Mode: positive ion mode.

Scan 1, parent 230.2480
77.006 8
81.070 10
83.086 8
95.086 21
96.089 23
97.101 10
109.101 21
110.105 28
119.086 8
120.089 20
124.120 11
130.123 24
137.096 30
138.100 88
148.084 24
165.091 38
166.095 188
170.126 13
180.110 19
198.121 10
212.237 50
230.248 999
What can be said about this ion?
Composition C14H32NO+; not identified further. A better scan would help confirm this. Observed at 9.4 min.

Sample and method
Source given for the study: environmental samples
Acquired on: Q Exactive
Study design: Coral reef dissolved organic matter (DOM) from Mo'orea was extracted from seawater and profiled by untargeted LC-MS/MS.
Preparation in this study: Seawater filtered at 0.22 µm, acidified to pH<2, extracted on Bond Elut PPL cartridges, resuspended; LC-MS/MS on Q Exactive; features processed in MZmine3.
Material: seawater DOM (PPL extract)
Setting: coral reef, Mo'orea
Method: Q Exactive LC-MS/MS, PPL extract
Dataset: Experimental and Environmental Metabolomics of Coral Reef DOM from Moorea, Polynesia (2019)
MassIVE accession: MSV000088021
